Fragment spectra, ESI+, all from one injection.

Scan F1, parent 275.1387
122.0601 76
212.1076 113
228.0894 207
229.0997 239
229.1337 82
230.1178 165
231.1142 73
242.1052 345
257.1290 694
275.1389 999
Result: By mass alone: 122.0601 C7H8NO+. RT = 4.2 min

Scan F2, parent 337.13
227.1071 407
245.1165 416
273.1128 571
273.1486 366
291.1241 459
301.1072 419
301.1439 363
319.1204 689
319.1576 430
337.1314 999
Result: Unassigned. RT = 4.2 min

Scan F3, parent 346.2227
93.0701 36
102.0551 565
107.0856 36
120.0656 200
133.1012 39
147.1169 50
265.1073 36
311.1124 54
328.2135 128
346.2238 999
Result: By mass alone: 120.0656 C4H10NO3+, 107.0856 C8H11+, 102.0551 C4H8NO2+, 93.0701 C7H9+. RT = 4.2 min

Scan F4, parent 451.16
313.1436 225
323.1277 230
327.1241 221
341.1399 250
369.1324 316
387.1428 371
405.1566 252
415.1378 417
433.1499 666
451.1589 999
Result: Not annotated. RT = 4.3 min

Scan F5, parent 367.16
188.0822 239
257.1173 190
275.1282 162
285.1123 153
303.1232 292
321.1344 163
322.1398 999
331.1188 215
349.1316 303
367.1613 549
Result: No annotation. RT = 4.3 min

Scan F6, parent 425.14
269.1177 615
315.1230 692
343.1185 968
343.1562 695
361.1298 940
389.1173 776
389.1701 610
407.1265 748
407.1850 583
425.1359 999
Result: Reads as calcium adduct ion (CaC15H31NO8S+). This scan alone may not settle the call. RT = 4.3 min

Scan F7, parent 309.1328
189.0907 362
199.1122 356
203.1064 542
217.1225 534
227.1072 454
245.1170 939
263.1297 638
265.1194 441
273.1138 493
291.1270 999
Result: Not annotated. RT = 4.3 min

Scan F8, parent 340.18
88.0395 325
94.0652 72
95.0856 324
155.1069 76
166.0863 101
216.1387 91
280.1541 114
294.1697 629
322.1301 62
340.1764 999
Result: Reads as calcium adduct ion (CaC16H30NO4+). RT = 4.4 min

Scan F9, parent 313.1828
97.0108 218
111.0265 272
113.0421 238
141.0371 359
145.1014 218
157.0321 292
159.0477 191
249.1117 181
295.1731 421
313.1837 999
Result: Unknown. RT = 4.4 min

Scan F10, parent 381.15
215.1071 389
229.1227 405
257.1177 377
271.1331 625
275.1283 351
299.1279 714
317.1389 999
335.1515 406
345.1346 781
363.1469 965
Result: Reads as calcium adduct ion (CaC14H31NO6S+). RT = 4.4 min

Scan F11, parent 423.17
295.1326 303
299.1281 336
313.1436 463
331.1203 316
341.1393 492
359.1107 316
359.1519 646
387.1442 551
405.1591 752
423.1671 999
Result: Reads as metal adduct ion. RT = 4.4 min

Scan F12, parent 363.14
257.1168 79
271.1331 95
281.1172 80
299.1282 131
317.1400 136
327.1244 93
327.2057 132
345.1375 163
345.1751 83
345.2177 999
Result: Unassigned. RT = 4.4 min

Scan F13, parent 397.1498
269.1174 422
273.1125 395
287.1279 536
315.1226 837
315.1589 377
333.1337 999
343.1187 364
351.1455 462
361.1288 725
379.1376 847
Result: No confident match or formula. RT = 4.4 min

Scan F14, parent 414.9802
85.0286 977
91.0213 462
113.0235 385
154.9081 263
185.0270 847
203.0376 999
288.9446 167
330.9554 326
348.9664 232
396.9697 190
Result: By mass alone: 113.0235 C5H5O3+, 85.0286 C4H5O2+. RT = 4.4 min

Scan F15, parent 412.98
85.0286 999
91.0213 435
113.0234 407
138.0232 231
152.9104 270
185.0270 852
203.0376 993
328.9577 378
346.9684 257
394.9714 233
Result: Reads as metal adduct ion. RT = 4.5 min

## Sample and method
Source given for the study: environmental samples
Instrument: Q Exactive
Sample: method: C18 reverse phase, positive ESI, Q Exactive; extract: PPL solid-phase extraction, methanol elution; material: seawater dissolved organic matter; latitude and longitude as deposited: 34.85 N, 121.46 W
Dataset: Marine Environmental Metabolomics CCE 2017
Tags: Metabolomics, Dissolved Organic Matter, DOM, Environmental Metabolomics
